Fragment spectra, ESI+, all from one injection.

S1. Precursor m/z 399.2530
147.044 100 C9H7O2+
119.049 28 C8H7O+
165.055 23 C9H9O3+
121.101 22 C9H13+
67.055 21 C5H7+
91.055 19 C7H7+
81.071 18 C6H9+
95.086 17 C7H11+
135.116 15 C10H15+
93.070 13 C7H9+
69.071 7 C5H9+
235.205 7 C16H27O+ (loss of C9H8O3)
217.195 7 C16H25+ (loss of C9H10O4)
79.055 6 C6H7+
ID: Likely formula C25H34O4 ([M+H]+, ion C25H35O4+). Confidence 0.74. Collision energy 27.5.

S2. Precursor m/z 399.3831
95.086 100 C7H11+
81.071 83 C6H9+
69.071 75 C5H9+
67.055 56 C5H7+
83.086 50 C6H11+
55.055 40 C4H7+
109.102 40 C8H13+
97.102 37 C7H13+
57.071 20 C4H9+
123.117 20 C9H15+
121.101 16 C9H13+
135.117 15 C10H15+
149.133 12 C11H17+
111.118 11 C8H15+
ID: Likely formula C25H50O3 ([M+H]+, ion C25H51O3+). Confidence 0.85. Collision energy 27.5.

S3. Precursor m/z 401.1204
401.120 100 precursor
206.055 34 C9H11NaO4+•
191.032 6 C8H8NaO4+
110.955 3
151.023 3 C4H7O6+
63.009 3
100.903 3
68.936 2
88.921 2
66.920 2
ID: Best ion formula, uncertain: C19H22NaO8+. Confidence 0.89. Collision energy 27.5.

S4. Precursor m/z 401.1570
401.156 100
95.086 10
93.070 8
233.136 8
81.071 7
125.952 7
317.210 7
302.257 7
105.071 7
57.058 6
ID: Best ion formula, uncertain: C20H26NaO7+. Collision energy 27.5.

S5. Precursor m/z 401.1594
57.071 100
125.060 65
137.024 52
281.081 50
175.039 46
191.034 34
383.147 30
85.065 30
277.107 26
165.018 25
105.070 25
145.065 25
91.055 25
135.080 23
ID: Fragments with one fitting formula: 135.080 C9H11O+, 125.060 C7H9O2+, 105.070 C8H9+, 91.055 C7H7+, 85.065 C5H9O+. No confident formula. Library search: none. Collision energy 27.5.

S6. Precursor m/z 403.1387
177.055 100 C10H9O3+
165.054 94 C9H9O3+
192.078 70 C11H12O3+•
137.060 60 C8H9O2+
193.049 44 C10H9O4+
133.028 32 C8H5O2+
193.086 30 C11H13O3+
167.070 30 C9H11O3+
149.060 29 C9H9O2+
161.060 27 C10H9O2+
91.055 27 C7H7+
103.055 25 C8H7+
133.065 22 C9H9O+
131.049 22 C9H7O+
ID: [M+H]+ of C21H22O8; a weak lead is Bilagrewin, COc1cc(C2Oc3cc(C=CC=O)cc(OC)c3OC2CO)cc(OC)c1O or something close to it. Likely class: Benzodioxanes. Confidence 0.51. Collision energy 27.5.
Possible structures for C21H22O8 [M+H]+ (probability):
- 24% Bilagrewin, COc1cc(C2Oc3cc(C=CC=O)cc(OC)c3OC2CO)cc(OC)c1O
- 76% none of these

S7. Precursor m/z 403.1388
165.055 100 C9H9O3+
192.078 98 C11H12O3+•
131.049 73 C9H7O+
137.060 62 C8H9O2+
132.057 60 C9H8O+•
193.050 52 C10H9O4+
353.100 46
161.060 46 C10H9O2+
167.070 43 C9H11O3+
133.028 41 C8H5O2+
177.054 40 C10H9O3+
191.070 38 C11H11O3+
91.055 35 C7H7+
149.060 28 C9H9O2+
ID: [M+H]+ of C21H22O8; a weak lead is Bilagrewin, COc1cc(C2Oc3cc(C=CC=O)cc(OC)c3OC2CO)cc(OC)c1O or something close to it. Likely class: Benzodioxanes. Confidence 0.51. Collision energy 27.5.
Possible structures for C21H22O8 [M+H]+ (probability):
- 24% Bilagrewin, COc1cc(C2Oc3cc(C=CC=O)cc(OC)c3OC2CO)cc(OC)c1O
- 76% none of these

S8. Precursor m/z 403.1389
137.060 100 C8H9O2+
151.039 59 C8H7O3+
181.050 54 C9H9O4+
403.139 49 precursor
177.056 28 C10H9O3+
297.114 18
307.098 18
111.045 17 C6H7O2+
249.078 16
306.289 15
373.127 14
131.050 14 C9H7O+
191.070 14 C11H11O3+
161.059 14 C10H9O2+
ID: Likely formula C21H22O8 ([M+H]+, ion C21H23O8+). Confidence 0.79. Collision energy 27.5.
Possible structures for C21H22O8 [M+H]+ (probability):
- 8% Graminone B, COc1cc(O)cc(C2OCC3C(c4cc(O)c(OC)c(OC)c4)OC(=O)C23)c1
- 7% COc1cc(C2OCC3C(c4cc(OC)c(O)c(OC)c4)OC(=O)C23)ccc1O
- 5% COc1cc(C(=O)C2COCC2C(=O)c2cc(OC)c(O)c(OC)c2)ccc1O
- 80% none of these

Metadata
Species named by the depositors: Ginkgo biloba
Instrument: Q Exactive
Project: Reference metabolome of Ginkgo biloba, several tissues, redundant spectra removed
